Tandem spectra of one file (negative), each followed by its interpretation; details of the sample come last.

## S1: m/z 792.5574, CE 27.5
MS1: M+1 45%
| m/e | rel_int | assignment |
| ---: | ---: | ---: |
| 78.9596 | 31.49 | O3P- |
| 84.9143 | 15.33 |  |
| 86.9229 | 18.15 |  |
| 91.9754 | 75.20 |  |
| 159.1612 | 16.20 |  |
| 168.0441 | 100.00 | C4H11NO4P- |
| 202.1694 | 17.43 |  |
| 255.2333 | 75.05 | C16H31O2- |
| 280.0314 | 18.29 |  |
| 285.2603 | 23.90 | C21H33- |
| 329.2506 | 42.75 | C22H33O2- |
| 390.0085 | 19.45 |  |
| 417.2918 | 18.74 |  |
| 779.4554 | 18.49 |  |
Best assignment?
Best ion formula, uncertain: C45H79NO8P-. A better scan would help confirm this. Eluted at 598 s.
Possible structures for C45H80NO8P [M-H]- (probability): PE-NMe2(16:0/22:5(4Z,7Z,10Z,13Z,16Z)), CCCCCC=CCC=CCC=CCC=CCC=CCCC(=O)OC(COC(=O)CCCCCCCCCCCCCCC)COP(=O)(O)OCCN(C)C, p=0.11 | PE-NMe2(16:0/22:5(7Z,10Z,13Z,16Z,19Z)), CCC=CCC=CCC=CCC=CCC=CCCCCCC(=O)OC(COC(=O)CCCCCCCCCCCCCCC)COP(=O)(O)OCCN(C)C, p=0.05 | PE-NMe2(22:5(7Z,10Z,13Z,16Z,19Z)/16:0), CCC=CCC=CCC=CCC=CCC=CCCCCCC(=O)OCC(COP(=O)(O)OCCN(C)C)OC(=O)CCCCCCCCCCCCCCC, p=0.05 | PE-NMe2(22:5(4Z,7Z,10Z,13Z,16Z)/16:0), CCCCCC=CCC=CCC=CCC=CCC=CCCC(=O)OCC(COP(=O)(O)OCCN(C)C)OC(=O)CCCCCCCCCCCCCCC, p=0.03 | something else, p=0.76

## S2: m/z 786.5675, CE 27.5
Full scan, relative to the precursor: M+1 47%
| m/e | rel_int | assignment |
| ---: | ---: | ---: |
| 70.0396 | 1.19 |  |
| 78.9599 | 1.28 |  |
| 91.9760 | 6.26 |  |
| 168.0444 | 1.98 |  |
| 279.2065 | 1.17 |  |
| 279.2332 | 100.00 | C18H31O2- |
| 283.2668 | 2.79 |  |
| 302.8473 | 1.38 |  |
| 312.2594 | 1.51 |  |
| 333.3692 | 1.50 |  |
| 356.0074 | 1.52 |  |
| 446.3039 | 2.75 |  |
| 464.3143 | 7.81 | C23H47NO6P- |
| 726.5414 | 5.22 |  |
Annotation?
A weak lead: PC O-34:3, C42H80NO7P, [M+HCOO]-. Eluted at 606 s.

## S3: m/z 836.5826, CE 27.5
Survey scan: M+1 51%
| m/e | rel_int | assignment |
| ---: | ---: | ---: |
| 91.9729 | 28.81 |  |
| 91.9787 | 27.20 |  |
| 145.9689 | 14.28 |  |
| 262.2200 | 15.62 | C17H28NO- |
| 303.2336 | 100.00 | C20H31O2- |
| 327.2325 | 20.03 |  |
| 329.2496 | 22.89 | C22H33O2- |
| 642.0432 | 15.92 |  |
Which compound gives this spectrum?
A weak lead: PC O-38:6, C46H82NO7P, [M+HCOO]-. Eluted at 600 s.

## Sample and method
Instrument: Thermo Q Exactive Orbitrap
Study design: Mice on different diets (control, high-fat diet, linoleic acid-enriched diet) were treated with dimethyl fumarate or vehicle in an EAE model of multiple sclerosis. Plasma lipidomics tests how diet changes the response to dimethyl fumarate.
Run type: pooled QC
Sample: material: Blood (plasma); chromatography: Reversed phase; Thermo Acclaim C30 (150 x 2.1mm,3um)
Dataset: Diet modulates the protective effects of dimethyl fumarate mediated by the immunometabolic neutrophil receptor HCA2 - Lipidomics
